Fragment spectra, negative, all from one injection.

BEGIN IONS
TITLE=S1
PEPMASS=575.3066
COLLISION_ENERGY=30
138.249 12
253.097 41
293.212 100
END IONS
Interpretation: A weak lead: MGMG 18:3;O, C27H46O10, [M+HCOO]-. RT = 314 s.
Assigned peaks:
  m/z 293.212 C18H29O3-

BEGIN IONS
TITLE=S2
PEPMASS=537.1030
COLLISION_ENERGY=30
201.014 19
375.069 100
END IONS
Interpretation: [M+Na-2H]- of C25H24O12, probably 3,4-di-O-caffeoylquinic acid, O=C(C=Cc1ccc(O)c(O)c1)OC1CC(O)(C(=O)O)CC(O)C1OC(=O)C=Cc1ccc(O)c(O)c1. Class: Organooxygen compounds. Another ion of the same compound would help confirm this. RT = 321 s.
Assigned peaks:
  m/z 375.069 C16H16NaO9-

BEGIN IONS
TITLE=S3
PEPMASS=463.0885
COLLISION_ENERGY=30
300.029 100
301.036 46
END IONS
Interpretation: Tentative composition C21H19O12-. A better scan would help confirm this. RT = 329 s

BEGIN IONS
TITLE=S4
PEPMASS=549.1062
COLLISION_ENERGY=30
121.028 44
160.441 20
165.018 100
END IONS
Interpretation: Tentative composition C28H21O12-. A better scan would help confirm this. RT = 316 s

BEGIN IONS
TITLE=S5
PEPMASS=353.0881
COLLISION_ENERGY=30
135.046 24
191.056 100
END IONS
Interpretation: [M-H]- of C16H18O9, probably Chlorogenic Acid, O=C(C=Cc1ccc(O)c(O)c1)OC1CC(O)(C(=O)O)CC(O)C1O. RT = 312 s.
Assigned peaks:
  m/z 135.046 C8H7O2- (*C=Cc1ccc(O)c(O)c1)
  m/z 191.056 C7H11O6- quinate
Chance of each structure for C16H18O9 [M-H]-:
  Chlorogenic Acid, O=C(C=Cc1ccc(O)c(O)c1)OC1CC(O)(C(=O)O)CC(O)C1O: 0.88
  none of these: 0.12

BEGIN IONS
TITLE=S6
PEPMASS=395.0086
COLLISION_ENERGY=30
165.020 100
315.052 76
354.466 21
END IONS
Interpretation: Tentative composition C16H11O10S-. A better scan would help confirm this. RT = 308 s

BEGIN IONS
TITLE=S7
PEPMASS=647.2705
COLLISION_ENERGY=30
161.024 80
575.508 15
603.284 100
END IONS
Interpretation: Tentative composition C33H43O13-. A better scan would help confirm this. RT = 306 s

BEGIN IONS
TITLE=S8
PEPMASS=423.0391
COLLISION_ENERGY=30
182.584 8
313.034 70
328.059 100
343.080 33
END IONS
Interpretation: C18H15O10S-; most likely C18H16O10S as [M-H]-. No structure assigned. RT = 324 s.
Assigned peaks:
  m/z 313.034 C16H9O7-
  m/z 328.059 C17H12O7-•
Chance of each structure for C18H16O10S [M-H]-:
  Mikanin 3-O-sulfate, COc1ccc(-c2oc3cc(OC)c(OC)c(O)c3c(=O)c2OS(=O)(=O)O)cc1: 0.06
  Quercetin 7,3',4'-trimethyl ether 3-sulfate, COc1cc(O)c2c(=O)c(OS(=O)(=O)O)c(-c3ccc(OC)c(OC)c3)oc2c1: 0.04
  COc1ccc(-c2oc3cc(OS(=O)(=O)O)c(OC)c(O)c3c(=O)c2OC)cc1 (in silico): 0.04
  none of these: 0.86

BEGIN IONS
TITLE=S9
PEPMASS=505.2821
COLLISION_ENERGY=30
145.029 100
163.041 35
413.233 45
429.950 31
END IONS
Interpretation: C28H41O8-; most likely C28H42O8 as [M-H]-. No structure assigned. A better scan would help confirm this. RT = 325 s.
Assigned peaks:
  m/z 145.029 C9H5O2-
  m/z 413.233 C25H33O5-

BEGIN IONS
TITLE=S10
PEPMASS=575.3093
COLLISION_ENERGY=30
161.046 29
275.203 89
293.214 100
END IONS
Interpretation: Ion formula C28H47O12-; adduct and structure open. A better scan would help confirm this. RT = 332 s

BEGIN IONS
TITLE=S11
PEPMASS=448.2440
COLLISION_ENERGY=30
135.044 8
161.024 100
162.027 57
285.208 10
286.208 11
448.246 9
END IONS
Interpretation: C25H35O7-; most likely C25H36O7 as [M-H]-. No structure assigned. What was isolated is the M+1 isotope of that ion. RT = 328 s

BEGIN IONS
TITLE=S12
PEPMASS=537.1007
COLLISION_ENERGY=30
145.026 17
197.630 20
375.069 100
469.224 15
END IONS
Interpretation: Tentatively 3,4-di-O-caffeoylquinic acid, O=C(C=Cc1ccc(O)c(O)c1)OC1CC(O)(C(=O)O)CC(O)C1OC(=O)C=Cc1ccc(O)c(O)c1 (C25H24O12, [M+Na-2H]-). Another ion of the same compound would help confirm this. RT = 332 s.
Assigned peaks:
  m/z 145.026 C7H6NaO2-
  m/z 375.069 C16H16NaO9-

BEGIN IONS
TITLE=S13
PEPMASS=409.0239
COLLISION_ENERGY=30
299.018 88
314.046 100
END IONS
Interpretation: Tentative composition C17H13O10S-. A better scan would help confirm this. Some main peaks are unassigned, so the spectrum may be mixed. RT = 332 s

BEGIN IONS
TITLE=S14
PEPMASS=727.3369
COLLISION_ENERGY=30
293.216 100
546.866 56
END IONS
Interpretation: Tentative composition C39H51O13-. A better scan would help confirm this. Some main peaks are unassigned, so the spectrum may be mixed. RT = 309 s

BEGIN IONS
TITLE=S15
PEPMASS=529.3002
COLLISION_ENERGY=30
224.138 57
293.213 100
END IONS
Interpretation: Tentative composition C27H45O10-. Another ion of the same compound would help confirm this. RT = 320 s.
Assigned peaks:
  m/z 293.213 C18H29O3-

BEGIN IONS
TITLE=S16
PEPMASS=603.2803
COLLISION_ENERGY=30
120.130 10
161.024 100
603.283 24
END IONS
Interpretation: Tentative composition C32H43O11-. Another ion of the same compound would help confirm this. RT = 307 s.
Assigned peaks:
  m/z 161.024 C9H5O3-
  m/z 603.283 C32H43O11- (precursor)

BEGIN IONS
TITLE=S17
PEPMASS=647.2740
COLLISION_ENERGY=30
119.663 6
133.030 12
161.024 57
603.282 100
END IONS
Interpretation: C33H43O13-; most likely C33H44O13 as [M-H]-. No structure assigned. RT = 307 s.
Assigned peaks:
  m/z 133.030 C8H5O2-
  m/z 161.024 C9H5O3-
  m/z 603.282 C32H43O11-

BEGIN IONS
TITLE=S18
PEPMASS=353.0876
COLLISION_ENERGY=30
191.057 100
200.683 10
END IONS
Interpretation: Ion formula C16H17O9-; adduct and structure open. A better scan would help confirm this. RT = 322 s

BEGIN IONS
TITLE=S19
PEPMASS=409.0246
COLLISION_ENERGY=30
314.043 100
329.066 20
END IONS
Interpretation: Tentative composition C17H13O10S-. RT = 316 s.
Assigned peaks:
  m/z 314.043 C16H10O7-•
  m/z 329.066 C17H13O7-
Chance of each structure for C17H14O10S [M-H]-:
  6-Hydroxykaempferol 7,4'-dimethyl ether 3-sulfate, COc1ccc(-c2oc3cc(OC)c(O)c(O)c3c(=O)c2OS(=O)(=O)O)cc1: 0.13
  Rhamnazin 3-O-sulfate, COc1cc(O)c2c(=O)c(OS(=O)(=O)O)c(-c3ccc(O)c(OC)c3)oc2c1: 0.11
  none of these: 0.76

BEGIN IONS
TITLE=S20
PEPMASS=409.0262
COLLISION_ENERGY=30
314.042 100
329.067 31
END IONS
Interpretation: Tentative composition C17H13O10S-. RT = 328 s.
Assigned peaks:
  m/z 314.042 C16H10O7-•
  m/z 329.067 C17H13O7-
Chance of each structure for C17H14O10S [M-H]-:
  6-Hydroxykaempferol 7,4'-dimethyl ether 3-sulfate, COc1ccc(-c2oc3cc(OC)c(O)c(O)c3c(=O)c2OS(=O)(=O)O)cc1: 0.13
  Rhamnazin 3-O-sulfate, COc1cc(O)c2c(=O)c(OS(=O)(=O)O)c(-c3ccc(O)c(OC)c3)oc2c1: 0.11
  none of these: 0.76

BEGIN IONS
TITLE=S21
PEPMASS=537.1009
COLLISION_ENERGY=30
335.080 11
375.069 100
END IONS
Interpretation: Tentatively 3,4-di-O-caffeoylquinic acid, O=C(C=Cc1ccc(O)c(O)c1)OC1CC(O)(C(=O)O)CC(O)C1OC(=O)C=Cc1ccc(O)c(O)c1 (C25H24O12, [M+Na-2H]-). Another ion of the same compound would help confirm this. RT = 310 s.
Assigned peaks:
  m/z 375.069 C16H16NaO9-

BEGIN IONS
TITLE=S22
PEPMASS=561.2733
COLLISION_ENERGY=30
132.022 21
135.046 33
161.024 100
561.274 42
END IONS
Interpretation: C30H41O10-; most likely C30H42O10 as [M-H]-. No structure assigned. A better scan would help confirm this. RT = 317 s.
Assigned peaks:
  m/z 135.046 C8H7O2-
  m/z 161.024 C9H5O3-
  m/z 561.274 C30H41O10- (precursor)

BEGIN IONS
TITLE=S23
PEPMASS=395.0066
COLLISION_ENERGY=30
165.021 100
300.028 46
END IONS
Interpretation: Tentative composition C16H11O10S-. A better scan would help confirm this. RT = 312 s

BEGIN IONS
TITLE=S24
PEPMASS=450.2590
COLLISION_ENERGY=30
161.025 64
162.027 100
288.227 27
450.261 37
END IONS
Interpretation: Ion formula C25H37O7-; adduct and structure open. What was isolated is the M+1 isotope of that ion. RT = 328 s

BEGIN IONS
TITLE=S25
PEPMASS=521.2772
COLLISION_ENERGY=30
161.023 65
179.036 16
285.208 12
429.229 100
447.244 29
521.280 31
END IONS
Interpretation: Ion formula C28H41O9-; adduct and structure open. A better scan would help confirm this. RT = 316 s.
Assigned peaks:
  m/z 161.023 C9H5O3-
  m/z 179.036 C9H7O4-
  m/z 285.208 C16H29O4-
  m/z 429.229 C25H33O6-
  m/z 521.280 C28H41O9- (precursor)

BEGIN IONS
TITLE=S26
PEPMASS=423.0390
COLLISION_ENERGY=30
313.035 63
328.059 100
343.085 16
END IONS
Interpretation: C18H15O10S-; most likely C18H16O10S as [M-H]-. No structure assigned. Class: Flavonoids. RT = 313 s.
Assigned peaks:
  m/z 313.035 C16H9O7-
  m/z 328.059 C17H12O7-•
Chance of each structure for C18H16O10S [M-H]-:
  Mikanin 3-O-sulfate, COc1ccc(-c2oc3cc(OC)c(OC)c(O)c3c(=O)c2OS(=O)(=O)O)cc1: 0.06
  Quercetin 7,3',4'-trimethyl ether 3-sulfate, COc1cc(O)c2c(=O)c(OS(=O)(=O)O)c(-c3ccc(OC)c(OC)c3)oc2c1: 0.04
  COc1ccc(-c2oc3cc(OS(=O)(=O)O)c(OC)c(O)c3c(=O)c2OC)cc1 (in silico): 0.04
  none of these: 0.86

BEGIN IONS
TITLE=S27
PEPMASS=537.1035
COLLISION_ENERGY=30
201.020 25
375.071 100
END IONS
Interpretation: Tentatively 3,4-di-O-caffeoylquinic acid, O=C(C=Cc1ccc(O)c(O)c1)OC1CC(O)(C(=O)O)CC(O)C1OC(=O)C=Cc1ccc(O)c(O)c1 (C25H24O12, [M+Na-2H]-). Class: Organooxygen compounds. Another ion of the same compound would help confirm this. RT = 331 s

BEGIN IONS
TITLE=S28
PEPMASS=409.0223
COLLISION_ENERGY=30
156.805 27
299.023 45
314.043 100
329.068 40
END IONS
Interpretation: C17H13O10S-; most likely C17H14O10S as [M-H]-. No structure assigned. RT = 317 s

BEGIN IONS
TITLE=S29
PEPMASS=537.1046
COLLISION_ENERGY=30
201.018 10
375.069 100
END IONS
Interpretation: Tentatively 3,4-di-O-caffeoylquinic acid, O=C(C=Cc1ccc(O)c(O)c1)OC1CC(O)(C(=O)O)CC(O)C1OC(=O)C=Cc1ccc(O)c(O)c1 (C25H24O12, [M+Na-2H]-). Another ion of the same compound would help confirm this. RT = 305 s.
Assigned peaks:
  m/z 201.018 C9H6NaO4-
  m/z 375.069 C16H16NaO9-

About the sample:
Sample origin: Ipomoea batatas
Mass spectrometer: Shimadzu LCMS-9030
Study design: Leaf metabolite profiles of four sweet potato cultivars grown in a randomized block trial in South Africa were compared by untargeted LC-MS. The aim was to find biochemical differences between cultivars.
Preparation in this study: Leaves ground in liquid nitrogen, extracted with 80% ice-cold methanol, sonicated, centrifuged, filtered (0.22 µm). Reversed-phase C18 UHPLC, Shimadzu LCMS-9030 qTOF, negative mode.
Extract: 80% methanol
Strain: Atacama
Material: leaves
Method: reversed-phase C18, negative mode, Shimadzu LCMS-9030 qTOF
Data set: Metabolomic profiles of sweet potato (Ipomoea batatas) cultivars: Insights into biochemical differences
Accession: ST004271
